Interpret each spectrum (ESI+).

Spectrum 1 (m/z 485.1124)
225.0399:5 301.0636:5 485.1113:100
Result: Best ion formula, uncertain: C23H21F3N2NaO3S+. Another ion of the same compound would help confirm this. Estimated probability 0.90. tR 7.6 min.

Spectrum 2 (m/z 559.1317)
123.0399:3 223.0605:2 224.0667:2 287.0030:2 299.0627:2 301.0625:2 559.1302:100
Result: Best ion formula, uncertain: C25H27N4O7S2+. This scan alone may not settle the call. Estimated probability 0.81. tR 8.3 min.
Peak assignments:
  m/z 224.0667 C9H10N3O4+
  m/z 559.1302 precursor

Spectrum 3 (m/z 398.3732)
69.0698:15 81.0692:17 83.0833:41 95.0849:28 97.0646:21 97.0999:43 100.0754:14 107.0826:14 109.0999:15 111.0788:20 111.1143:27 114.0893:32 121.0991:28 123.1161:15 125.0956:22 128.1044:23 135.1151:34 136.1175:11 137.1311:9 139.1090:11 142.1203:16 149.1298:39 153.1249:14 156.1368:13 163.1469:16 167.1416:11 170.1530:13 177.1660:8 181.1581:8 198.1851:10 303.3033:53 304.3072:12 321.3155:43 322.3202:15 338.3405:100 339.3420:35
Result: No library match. No confident formula. Low-mass fragments fit 97.0999 C7H13+, 69.0698 C5H9+. tR 9.1 min.

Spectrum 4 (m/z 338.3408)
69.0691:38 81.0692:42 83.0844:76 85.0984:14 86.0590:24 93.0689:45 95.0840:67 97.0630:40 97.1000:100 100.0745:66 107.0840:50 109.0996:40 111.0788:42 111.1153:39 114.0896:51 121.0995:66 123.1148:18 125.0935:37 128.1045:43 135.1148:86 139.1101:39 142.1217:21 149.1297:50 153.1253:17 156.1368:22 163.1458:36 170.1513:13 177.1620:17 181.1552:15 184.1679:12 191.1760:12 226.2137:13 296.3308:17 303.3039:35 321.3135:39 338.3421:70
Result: Likely formula C22H43NO ([M+H]+, ion C22H44NO+). Likely class: Fatty Acyls. Estimated probability 0.96. tR 9.2 min.
Peak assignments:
  m/z 69.0691 C5H9+
  m/z 81.0692 C6H9+
  m/z 83.0844 C6H11+
  m/z 86.0590 C4H8NO+
  m/z 93.0689 C7H9+
  m/z 95.0840 C7H11+
  m/z 97.0630 C6H9O+
  m/z 97.1000 C7H13+
  m/z 100.0745 C5H10NO+
  m/z 107.0840 C8H11+
  m/z 109.0996 C8H13+
  m/z 111.0788 C7H11O+
  m/z 111.1153 C8H15+
  m/z 114.0896 C6H12NO+
  m/z 121.0995 C9H13+
  m/z 139.1101 C9H15O+
  m/z 142.1217 C8H16NO+
  m/z 156.1368 C9H18NO+
  m/z 177.1620 C13H21+
  m/z 184.1679 C11H22NO+
  m/z 296.3308 C20H42N+
  m/z 303.3039 C22H39+
  m/z 321.3135 C22H41O+
  m/z 338.3421 precursor

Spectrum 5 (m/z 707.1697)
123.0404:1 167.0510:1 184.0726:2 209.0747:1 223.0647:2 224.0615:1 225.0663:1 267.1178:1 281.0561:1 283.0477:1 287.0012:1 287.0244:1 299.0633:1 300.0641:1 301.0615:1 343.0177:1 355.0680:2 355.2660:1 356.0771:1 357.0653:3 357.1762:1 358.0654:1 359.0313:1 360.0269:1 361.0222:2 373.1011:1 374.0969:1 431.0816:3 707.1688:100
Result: Reads as siloxane background ion. This scan alone may not settle the call. Estimated probability 0.93. tR 9.3 min.

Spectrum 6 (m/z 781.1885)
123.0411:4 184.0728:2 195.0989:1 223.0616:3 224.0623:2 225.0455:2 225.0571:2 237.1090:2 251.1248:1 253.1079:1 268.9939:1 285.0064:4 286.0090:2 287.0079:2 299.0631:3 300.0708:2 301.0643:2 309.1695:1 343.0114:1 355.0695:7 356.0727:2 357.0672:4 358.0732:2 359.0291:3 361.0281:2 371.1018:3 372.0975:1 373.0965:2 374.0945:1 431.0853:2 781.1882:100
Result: Best ion formula, uncertain: C33H42KO19+. This scan alone may not settle the call. Estimated probability 0.74. tR 9.7 min.
Peak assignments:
  m/z 251.1248 C14H19O4+
  m/z 253.1079 C13H17O5+
  m/z 285.0064 C7H9O12+
  m/z 309.1695 C17H25O5+
  m/z 343.0114 C9H11O14+
  m/z 371.1018 C22H20KO3+
  m/z 781.1882 precursor

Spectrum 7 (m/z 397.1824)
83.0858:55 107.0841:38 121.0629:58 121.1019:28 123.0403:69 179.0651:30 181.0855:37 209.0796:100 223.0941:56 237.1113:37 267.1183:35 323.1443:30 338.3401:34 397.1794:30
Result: Likely formula C18H30O8 ([M+Na]+, ion C18H30NaO8+). This scan alone may not settle the call. Estimated probability 0.91. tR 10.0 min.
Peak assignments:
  m/z 83.0858 C6H11+
  m/z 121.0629 C6H10NaO+
  m/z 121.1019 C9H13+
  m/z 237.1113 C13H17O4+
  m/z 267.1183 C12H20NaO5+
  m/z 323.1443 C15H24NaO6+
  m/z 397.1794 precursor

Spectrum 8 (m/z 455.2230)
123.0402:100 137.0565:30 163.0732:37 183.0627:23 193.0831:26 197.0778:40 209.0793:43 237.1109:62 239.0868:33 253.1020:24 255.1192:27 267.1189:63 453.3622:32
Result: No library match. Ranked ion formulas (unconfirmed): C21H36NaO9+ (93% of fragment height). tR 10.6 min.

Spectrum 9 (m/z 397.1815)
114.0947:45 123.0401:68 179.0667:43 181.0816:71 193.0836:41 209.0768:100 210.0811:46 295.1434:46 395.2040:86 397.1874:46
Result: Best ion formula, uncertain: C18H30NaO8+. This scan alone may not settle the call. Estimated probability 0.64. tR 11.1 min.
Peak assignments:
  m/z 179.0667 C8H12NaO3+
  m/z 209.0768 C9H14NaO4+

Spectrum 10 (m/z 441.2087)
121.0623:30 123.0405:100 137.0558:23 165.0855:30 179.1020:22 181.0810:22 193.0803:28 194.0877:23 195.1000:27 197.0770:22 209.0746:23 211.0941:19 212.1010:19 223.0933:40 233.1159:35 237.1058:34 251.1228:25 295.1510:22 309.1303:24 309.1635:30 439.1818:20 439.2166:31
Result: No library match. No confident formula. Precursor loses C5H8O4 to 309.1635, C6H10O4 to 295.1510. tR 11.2 min.

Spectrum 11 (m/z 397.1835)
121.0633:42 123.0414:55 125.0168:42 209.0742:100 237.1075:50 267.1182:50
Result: Likely formula C18H30O8 ([M+Na]+, ion C18H30NaO8+). Estimated probability 0.92. tR 11.7 min.
Peak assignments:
  m/z 237.1075 C11H18NaO4+
  m/z 267.1182 C12H20NaO5+

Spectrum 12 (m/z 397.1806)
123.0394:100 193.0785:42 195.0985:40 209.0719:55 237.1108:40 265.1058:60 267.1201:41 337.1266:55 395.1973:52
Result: Best ion formula, uncertain: C18H30NaO8+. This scan alone may not settle the call. tR 12.0 min.

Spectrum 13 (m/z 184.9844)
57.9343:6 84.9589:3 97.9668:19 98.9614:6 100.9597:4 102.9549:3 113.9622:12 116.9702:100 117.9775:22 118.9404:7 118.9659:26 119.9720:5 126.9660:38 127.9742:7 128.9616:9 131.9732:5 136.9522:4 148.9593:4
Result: Reads as inorganic or metal-containing ion. Estimated probability 0.80. tR 12.2 min.

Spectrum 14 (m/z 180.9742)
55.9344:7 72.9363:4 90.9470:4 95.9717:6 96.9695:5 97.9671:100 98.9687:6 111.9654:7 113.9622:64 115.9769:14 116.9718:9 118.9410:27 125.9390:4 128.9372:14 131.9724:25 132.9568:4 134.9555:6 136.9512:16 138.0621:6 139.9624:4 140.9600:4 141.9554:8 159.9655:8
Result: Reads as inorganic or metal-containing ion. Estimated probability 0.80. tR 12.2 min.

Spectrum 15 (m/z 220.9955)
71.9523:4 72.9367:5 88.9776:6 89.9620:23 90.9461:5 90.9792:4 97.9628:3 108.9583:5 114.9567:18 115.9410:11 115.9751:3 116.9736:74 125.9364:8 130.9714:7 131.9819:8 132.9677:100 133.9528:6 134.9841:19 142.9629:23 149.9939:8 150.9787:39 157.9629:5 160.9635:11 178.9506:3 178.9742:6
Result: Reads as inorganic or metal-containing ion. Estimated probability 0.80. tR 12.4 min.

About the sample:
Instrument: maXis
Study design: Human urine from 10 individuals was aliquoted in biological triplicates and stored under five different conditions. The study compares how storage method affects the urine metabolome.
Run type: blank
Study: Urine Storage Study 5.16.22
Tags: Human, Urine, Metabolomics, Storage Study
